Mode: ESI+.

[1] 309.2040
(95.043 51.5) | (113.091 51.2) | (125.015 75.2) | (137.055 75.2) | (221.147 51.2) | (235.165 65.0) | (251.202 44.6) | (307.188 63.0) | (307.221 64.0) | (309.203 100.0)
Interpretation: Ion formula probably C18H29O4+. This spectrum alone may not be enough to confirm it. Some main peaks are unassigned, so the spectrum may be mixed. RT 4.0 min.

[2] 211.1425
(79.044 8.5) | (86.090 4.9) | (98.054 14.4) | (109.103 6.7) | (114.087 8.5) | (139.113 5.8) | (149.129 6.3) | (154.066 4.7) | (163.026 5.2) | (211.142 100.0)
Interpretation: Ion formula probably C11H19N2O2+. A better scan would help confirm this. RT 4.0 min.

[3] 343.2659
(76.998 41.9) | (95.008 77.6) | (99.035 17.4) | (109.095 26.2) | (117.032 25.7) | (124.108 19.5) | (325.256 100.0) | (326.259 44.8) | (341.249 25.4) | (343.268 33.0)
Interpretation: Neutral losses: H2O to 325.256. RT 4.0 min.

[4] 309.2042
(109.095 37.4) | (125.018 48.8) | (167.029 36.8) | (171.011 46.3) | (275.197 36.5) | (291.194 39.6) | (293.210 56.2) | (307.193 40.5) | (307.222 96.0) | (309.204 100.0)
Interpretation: Ion formula probably C18H29O4+. This spectrum alone may not be enough to confirm it. Some main peaks are unassigned, so the spectrum may be mixed. RT 4.0 min.

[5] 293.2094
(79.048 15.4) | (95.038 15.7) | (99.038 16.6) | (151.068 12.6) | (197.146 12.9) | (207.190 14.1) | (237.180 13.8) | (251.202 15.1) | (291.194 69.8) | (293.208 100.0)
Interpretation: No confident match or formula. RT 4.0 min.

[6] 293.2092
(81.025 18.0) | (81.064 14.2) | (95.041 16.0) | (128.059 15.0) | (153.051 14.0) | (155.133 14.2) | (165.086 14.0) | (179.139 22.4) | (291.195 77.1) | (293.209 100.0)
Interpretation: Ion formula probably C16H30NaO3+. This ion alone may not settle the call. RT 4.0 min.

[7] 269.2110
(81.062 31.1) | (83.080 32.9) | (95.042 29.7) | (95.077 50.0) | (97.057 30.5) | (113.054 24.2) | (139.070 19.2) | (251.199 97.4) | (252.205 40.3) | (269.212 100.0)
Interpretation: Composition C16H29O3+; not identified further. Some main peaks are unassigned, so the spectrum may be mixed. RT 4.0 min.

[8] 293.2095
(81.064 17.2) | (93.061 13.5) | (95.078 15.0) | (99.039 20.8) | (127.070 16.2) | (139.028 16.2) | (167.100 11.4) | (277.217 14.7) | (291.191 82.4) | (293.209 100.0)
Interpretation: Ion formula probably C16H30NaO3+. This ion alone may not settle the call. RT 4.0 min.

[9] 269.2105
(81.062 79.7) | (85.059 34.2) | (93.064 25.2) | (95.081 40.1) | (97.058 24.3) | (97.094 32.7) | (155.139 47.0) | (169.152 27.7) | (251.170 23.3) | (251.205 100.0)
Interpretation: Unassigned. RT 4.1 min.

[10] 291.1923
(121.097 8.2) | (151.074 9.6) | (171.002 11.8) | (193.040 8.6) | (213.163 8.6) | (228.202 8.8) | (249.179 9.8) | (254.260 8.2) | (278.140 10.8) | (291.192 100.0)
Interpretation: Composition C16H28NaO3+; not identified further. This ion alone may not settle the call. RT 4.1 min.

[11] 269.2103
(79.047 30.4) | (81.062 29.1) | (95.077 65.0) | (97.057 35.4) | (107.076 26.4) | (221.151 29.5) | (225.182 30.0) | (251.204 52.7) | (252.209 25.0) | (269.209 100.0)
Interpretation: Ion formula probably C16H29O3+. Some main peaks are unassigned, so the spectrum may be mixed. RT 4.1 min.

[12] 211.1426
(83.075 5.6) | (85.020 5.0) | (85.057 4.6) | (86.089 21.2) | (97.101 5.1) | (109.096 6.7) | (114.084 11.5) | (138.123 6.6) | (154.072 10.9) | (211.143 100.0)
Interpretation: Composition C11H19N2O2+; not identified further. A better scan would help confirm this. RT 4.1 min.

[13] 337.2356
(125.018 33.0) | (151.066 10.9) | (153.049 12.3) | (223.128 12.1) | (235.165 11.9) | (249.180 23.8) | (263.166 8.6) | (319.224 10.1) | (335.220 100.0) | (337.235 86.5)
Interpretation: Ion formula probably C20H33O4+. A better scan would help confirm this. RT 4.1 min.

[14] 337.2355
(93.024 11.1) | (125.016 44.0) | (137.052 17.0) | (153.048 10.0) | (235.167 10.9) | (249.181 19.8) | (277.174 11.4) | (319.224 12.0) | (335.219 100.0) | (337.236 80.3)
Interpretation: Ion formula probably C20H33O4+. A better scan would help confirm this. RT 4.1 min.

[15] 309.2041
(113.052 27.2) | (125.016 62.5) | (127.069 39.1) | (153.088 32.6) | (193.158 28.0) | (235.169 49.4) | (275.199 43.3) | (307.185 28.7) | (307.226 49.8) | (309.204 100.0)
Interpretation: Ion formula probably C16H30NaO4+. This ion alone may not settle the call. Some main peaks are unassigned, so the spectrum may be mixed. RT 4.1 min.

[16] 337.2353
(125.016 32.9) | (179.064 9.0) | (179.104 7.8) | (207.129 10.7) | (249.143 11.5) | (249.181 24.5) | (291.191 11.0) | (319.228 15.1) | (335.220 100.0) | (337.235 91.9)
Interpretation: Ion formula probably C20H33O4+. A better scan would help confirm this. RT 4.1 min.

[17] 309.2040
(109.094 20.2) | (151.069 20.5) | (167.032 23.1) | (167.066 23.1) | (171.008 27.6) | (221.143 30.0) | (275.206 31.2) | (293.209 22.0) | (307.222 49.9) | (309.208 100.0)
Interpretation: Unknown. RT 4.1 min.

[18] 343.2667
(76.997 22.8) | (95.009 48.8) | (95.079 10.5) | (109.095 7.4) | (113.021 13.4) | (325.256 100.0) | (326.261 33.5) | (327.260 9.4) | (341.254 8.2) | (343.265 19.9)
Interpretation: Neutral losses: H2O to 325.256. RT 4.1 min.

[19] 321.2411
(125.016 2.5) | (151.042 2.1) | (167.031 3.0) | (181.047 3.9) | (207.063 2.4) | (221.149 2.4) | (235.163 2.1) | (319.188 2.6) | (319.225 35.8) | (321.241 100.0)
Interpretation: Ion formula probably C18H34NaO3+. This ion alone may not settle the call. RT 4.2 min.

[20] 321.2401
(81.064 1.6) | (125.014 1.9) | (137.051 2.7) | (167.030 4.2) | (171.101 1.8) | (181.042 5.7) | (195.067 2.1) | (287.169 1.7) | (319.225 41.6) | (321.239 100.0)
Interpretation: Composition C18H34NaO3+; not identified further. This ion alone may not settle the call. RT 4.2 min.

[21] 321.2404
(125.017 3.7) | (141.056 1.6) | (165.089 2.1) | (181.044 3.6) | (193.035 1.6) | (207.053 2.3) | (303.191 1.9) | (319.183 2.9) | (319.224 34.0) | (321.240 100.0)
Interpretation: Ion formula probably C18H34NaO3+. This ion alone may not settle the call. RT 4.2 min.

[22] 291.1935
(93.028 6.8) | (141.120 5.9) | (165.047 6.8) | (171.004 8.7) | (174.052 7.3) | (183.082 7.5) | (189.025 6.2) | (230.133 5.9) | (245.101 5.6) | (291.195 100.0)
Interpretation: Ion formula probably C18H27O3+. A better scan would help confirm this. RT 4.2 min.

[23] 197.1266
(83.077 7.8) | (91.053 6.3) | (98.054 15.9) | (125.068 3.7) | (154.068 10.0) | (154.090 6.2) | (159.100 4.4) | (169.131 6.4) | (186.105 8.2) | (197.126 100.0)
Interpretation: Ion formula probably C10H17N2O2+. A better scan would help confirm this. RT 4.2 min.

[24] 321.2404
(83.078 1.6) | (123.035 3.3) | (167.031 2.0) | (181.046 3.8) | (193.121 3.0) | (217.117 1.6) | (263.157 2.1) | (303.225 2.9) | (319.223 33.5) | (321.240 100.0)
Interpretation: Ion formula probably C18H34NaO3+. This ion alone may not settle the call. RT 4.3 min.

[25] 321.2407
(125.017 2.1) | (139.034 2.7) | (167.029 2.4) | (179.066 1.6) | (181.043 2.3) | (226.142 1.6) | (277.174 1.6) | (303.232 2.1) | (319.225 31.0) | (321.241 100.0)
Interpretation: Ranked ion formulas (unconfirmed): C20H33O3+ (score 0.23, explains 24%). RT 4.3 min.

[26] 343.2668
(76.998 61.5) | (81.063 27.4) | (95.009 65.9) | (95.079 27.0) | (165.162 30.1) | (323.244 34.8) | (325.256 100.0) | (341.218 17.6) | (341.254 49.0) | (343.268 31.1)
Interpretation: Neutral losses: H2O to 325.256. RT 4.3 min.

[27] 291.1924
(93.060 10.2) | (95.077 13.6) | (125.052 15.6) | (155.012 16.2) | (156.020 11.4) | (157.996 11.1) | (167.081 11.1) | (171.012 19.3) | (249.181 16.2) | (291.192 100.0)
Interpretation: Neutral losses: C2H2O to 249.181. RT 4.3 min.

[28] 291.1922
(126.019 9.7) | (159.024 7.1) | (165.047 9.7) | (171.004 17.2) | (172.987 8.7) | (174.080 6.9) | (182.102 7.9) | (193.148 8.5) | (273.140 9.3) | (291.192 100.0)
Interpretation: No confident match or formula. RT 4.3 min.

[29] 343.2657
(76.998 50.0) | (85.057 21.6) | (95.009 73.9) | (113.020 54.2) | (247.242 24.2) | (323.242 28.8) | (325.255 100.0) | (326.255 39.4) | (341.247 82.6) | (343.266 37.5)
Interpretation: Neutral losses: H2O to 325.255. RT 4.3 min.

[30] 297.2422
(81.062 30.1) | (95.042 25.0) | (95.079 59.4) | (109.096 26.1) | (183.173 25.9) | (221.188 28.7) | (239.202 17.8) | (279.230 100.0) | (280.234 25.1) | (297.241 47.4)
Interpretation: Tentatively the lipid FA 18:2;O (C18H32O3, [M+H]+). Some main peaks are unassigned, so the spectrum may be mixed. RT 4.3 min.

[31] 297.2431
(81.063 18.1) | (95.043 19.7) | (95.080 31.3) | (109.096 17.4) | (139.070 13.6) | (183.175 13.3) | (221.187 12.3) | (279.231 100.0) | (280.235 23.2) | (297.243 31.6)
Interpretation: Tentatively the lipid FA 18:2;O (C18H32O3, [M+H]+). RT 4.4 min.

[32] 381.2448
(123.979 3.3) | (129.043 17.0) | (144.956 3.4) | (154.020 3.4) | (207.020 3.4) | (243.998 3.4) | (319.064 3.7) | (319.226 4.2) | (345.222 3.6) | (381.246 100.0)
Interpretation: Neutral losses: 2 H2O to 345.222. RT 4.4 min.

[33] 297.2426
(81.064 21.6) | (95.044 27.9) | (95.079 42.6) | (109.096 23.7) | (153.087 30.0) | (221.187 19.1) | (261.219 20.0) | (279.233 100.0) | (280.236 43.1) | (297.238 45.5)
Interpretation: Composition C18H33O3+; not identified further. Some main peaks are unassigned, so the spectrum may be mixed. RT 4.4 min.

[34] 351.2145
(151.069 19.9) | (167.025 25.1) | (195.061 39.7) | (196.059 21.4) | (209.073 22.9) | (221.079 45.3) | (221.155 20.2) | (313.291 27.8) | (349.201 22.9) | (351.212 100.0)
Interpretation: No annotation. RT 4.4 min.

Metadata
Species named by the depositors: Homo sapiens
MS platform: maXis
Study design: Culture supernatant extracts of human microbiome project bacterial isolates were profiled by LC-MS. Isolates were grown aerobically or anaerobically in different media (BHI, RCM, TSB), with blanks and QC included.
Run details: method: C18 reverse phase, positive ESI, maXis Impact HD; extract: SPE, 100% methanol elution; medium: tryptic soy broth; material: culture supernatant; setting: aerobic
Data set: HMP cultures full set
Tags: bacteria, cultures, gut
